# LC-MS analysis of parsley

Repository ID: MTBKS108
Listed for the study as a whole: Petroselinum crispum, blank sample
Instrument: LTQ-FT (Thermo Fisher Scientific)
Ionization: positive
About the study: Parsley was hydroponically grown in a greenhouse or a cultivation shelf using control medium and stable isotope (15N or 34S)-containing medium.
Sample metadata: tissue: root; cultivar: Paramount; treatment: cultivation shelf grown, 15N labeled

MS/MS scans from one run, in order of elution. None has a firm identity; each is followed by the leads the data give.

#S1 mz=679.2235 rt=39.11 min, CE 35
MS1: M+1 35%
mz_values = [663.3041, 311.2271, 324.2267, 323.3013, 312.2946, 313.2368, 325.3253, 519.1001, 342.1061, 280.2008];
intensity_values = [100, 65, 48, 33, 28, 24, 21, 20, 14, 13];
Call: Ion formula probably C30H40NaO16+. A better scan would help confirm this. Much of the strong signal is not assigned to this ion.

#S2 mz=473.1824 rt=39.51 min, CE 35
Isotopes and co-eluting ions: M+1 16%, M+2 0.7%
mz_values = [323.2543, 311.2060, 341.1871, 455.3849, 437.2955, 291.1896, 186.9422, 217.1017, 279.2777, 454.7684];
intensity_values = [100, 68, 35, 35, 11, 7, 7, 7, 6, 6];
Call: Ranked ion formulas (unconfirmed): C20H36NaO7P2+, score 0.35.

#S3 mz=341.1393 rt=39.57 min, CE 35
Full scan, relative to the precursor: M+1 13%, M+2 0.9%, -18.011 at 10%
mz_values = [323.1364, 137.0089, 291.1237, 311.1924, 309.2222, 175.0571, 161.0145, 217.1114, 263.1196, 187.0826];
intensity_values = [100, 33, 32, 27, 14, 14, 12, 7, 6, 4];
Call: Ion formula probably C20H21O5+. A better scan would help confirm this. Much of the strong signal is not assigned to this ion.

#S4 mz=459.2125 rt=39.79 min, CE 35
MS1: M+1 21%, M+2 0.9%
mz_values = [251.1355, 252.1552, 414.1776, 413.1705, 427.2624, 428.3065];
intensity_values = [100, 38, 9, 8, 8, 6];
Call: Ranked ion formulas (unconfirmed): C25H32FN2O3S+, score 0.34.

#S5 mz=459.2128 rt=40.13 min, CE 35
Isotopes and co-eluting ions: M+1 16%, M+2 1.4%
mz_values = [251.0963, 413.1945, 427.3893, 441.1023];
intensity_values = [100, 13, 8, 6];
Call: Ranked ion formulas (unconfirmed): C25H32FN2O3S+, score 0.31.

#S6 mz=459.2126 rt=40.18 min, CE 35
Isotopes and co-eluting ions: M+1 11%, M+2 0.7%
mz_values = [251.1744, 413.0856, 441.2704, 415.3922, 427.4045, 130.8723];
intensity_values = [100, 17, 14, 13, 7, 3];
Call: Ranked ion formulas (unconfirmed): C24H31N2O7+, score 0.13.

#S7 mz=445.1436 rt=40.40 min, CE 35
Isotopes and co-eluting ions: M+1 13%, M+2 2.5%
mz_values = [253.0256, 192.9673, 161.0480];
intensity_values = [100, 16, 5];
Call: No confident match or formula.

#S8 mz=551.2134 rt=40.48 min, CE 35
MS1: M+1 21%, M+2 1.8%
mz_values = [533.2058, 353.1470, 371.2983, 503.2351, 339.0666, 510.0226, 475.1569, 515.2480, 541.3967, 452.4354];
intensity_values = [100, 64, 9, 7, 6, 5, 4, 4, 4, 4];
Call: Ranked ion formulas (unconfirmed): C31H32N2NaO6+, score 0.11.

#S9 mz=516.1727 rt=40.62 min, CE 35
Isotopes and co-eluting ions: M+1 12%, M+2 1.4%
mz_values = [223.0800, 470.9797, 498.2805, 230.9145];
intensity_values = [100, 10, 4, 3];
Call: No annotation.

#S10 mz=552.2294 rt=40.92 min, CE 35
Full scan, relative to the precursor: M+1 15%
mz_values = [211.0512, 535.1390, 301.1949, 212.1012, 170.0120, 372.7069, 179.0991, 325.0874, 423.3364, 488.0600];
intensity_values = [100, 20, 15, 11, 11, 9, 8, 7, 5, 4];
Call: Ranked ion formulas (unconfirmed): C31H33F3N3OS+, score 0.32.

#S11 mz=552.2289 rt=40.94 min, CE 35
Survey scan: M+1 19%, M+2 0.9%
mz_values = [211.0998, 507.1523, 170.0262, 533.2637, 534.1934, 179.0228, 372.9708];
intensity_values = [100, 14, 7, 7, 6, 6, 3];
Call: Ranked ion formulas (unconfirmed): C20H40N3NaO11P+, score 0.61. If right, neutral C20H40N3O11P, [M+Na]+.

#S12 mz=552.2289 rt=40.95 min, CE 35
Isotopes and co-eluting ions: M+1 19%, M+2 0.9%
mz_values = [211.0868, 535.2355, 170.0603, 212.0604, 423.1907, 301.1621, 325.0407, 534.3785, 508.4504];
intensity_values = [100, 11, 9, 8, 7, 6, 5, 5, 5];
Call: Ranked ion formulas (unconfirmed): C20H40N3NaO11P+, score 0.10.

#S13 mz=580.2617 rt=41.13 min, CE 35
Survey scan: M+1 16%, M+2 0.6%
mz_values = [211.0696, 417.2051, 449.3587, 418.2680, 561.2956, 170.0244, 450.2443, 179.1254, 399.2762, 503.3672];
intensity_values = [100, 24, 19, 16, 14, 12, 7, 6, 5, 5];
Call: Ranked ion formulas (unconfirmed): C29H39N3NaO8+, score 0.08.

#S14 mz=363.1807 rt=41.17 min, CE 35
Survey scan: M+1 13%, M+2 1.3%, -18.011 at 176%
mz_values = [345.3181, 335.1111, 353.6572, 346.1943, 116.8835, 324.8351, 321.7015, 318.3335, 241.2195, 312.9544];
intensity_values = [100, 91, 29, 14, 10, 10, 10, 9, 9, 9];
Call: Ion formula probably C20H27O6+. A better scan would help confirm this. Much of the strong signal is not assigned to this ion.

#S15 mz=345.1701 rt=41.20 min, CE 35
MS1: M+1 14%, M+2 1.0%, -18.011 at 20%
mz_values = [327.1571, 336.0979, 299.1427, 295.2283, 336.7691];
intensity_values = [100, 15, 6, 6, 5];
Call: Ion formula probably C20H25O5+. This ion alone may not settle the call.
